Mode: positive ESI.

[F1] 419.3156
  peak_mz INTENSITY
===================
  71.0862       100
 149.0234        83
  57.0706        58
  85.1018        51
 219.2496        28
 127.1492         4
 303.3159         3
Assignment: Likely formula C26H42O4 ([M+H]+, ion C26H43O4+). Likely class: Benzene and substituted derivatives. (p = 0.97). Eluted at 297 s.
Peaks:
  57.0706 C4H9+
  71.0862 C5H11+
  85.1018 C6H13+
  149.0234 C8H5O3+
Structure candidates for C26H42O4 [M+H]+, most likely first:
  Diisononyl phthalate, CC(C)CCCCCCOC(=O)c1ccccc1C(=O)OCCCCCCC(C)C (0.30)
  Bis(3,5,5-trimethylhexyl) phthalate, CC(CCOC(=O)c1ccccc1C(=O)OCCC(C)CC(C)(C)C)CC(C)(C)C (0.05)
  bis(2,4-dimethylheptyl) benzene-1,2-dicarboxylate, CCCC(C)CC(C)COC(=O)c1ccccc1C(=O)OCC(C)CC(C)CCC (0.03)
  other (0.62)

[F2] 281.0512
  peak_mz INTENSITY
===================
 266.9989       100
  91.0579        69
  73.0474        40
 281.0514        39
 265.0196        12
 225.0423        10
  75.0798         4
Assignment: Likely siloxane background ion. (p = 0.95). Eluted at 297 s.

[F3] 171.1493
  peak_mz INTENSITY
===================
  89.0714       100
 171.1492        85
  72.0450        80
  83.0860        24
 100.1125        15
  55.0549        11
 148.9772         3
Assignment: Likely formula C9H18N2O ([M+H]+, ion C9H19N2O+). (p = 0.90). Eluted at 297 s.
Peaks:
  55.0549 C4H7+ (loss of C5H12N2O)
  72.0450 C3H6NO+ (loss of C6H13N)
  83.0860 C6H11+ (loss of C3H8N2O)
  89.0714 C3H9N2O+ (loss of C6H10)
  100.1125 C6H14N+ (loss of C3H5NO)
  171.1492 precursor
Structure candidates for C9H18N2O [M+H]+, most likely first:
  3-Cyclohexyl-1,1-dimethylurea, CN(C)C(=O)NC1CCCCC1 (0.28)
  other (0.72)

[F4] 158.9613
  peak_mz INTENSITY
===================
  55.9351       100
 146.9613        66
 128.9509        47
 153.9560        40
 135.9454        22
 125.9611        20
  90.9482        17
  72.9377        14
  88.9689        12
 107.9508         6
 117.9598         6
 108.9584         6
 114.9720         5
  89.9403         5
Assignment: Likely inorganic or metal-containing ion. (p = 0.80). Eluted at 302 s.

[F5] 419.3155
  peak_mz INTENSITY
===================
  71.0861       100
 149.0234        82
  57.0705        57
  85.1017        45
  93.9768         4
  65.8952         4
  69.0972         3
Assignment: Likely formula C26H42O4 ([M+H]+, ion C26H43O4+). Likely class: Benzene and substituted derivatives. (p = 0.98). Eluted at 303 s.
Peaks:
  57.0705 C4H9+
  71.0861 C5H11+
  85.1017 C6H13+
  149.0234 C8H5O3+
Structure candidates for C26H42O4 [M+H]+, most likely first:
  Diisononyl phthalate, CC(C)CCCCCCOC(=O)c1ccccc1C(=O)OCCCCCCC(C)C (0.30)
  Bis(3,5,5-trimethylhexyl) phthalate, CC(CCOC(=O)c1ccccc1C(=O)OCCC(C)CC(C)(C)C)CC(C)(C)C (0.05)
  bis(2,4-dimethylheptyl) benzene-1,2-dicarboxylate, CCCC(C)CC(C)COC(=O)c1ccccc1C(=O)OCC(C)CC(C)CCC (0.03)
  other (0.62)

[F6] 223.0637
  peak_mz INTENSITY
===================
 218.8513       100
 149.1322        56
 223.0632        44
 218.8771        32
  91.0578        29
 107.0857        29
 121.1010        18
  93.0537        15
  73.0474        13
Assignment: Likely metal adduct ion. A better scan would help confirm this. (p = 0.82). Eluted at 303 s.

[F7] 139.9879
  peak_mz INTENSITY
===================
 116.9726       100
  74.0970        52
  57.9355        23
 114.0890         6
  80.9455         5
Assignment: Likely inorganic or metal-containing ion. (p = 0.80). Eluted at 304 s.

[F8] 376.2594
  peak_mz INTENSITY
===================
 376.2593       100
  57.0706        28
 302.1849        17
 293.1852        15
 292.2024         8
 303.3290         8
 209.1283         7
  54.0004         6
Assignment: [M+H]+ of C21H33N3O3, probably CC(C)(C)C(=O)Nc1cc(NC(=O)C(C)(C)C)cc(NC(=O)C(C)(C)C)c1. Eluted at 305 s.

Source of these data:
The study covers: Botrytis cinerea, Bacillus subtilis
Mass spectrometer: Q Exactive HF
Sample: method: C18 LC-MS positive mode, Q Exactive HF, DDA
Study: Botrytis-Bacillus - Interaction
MassIVE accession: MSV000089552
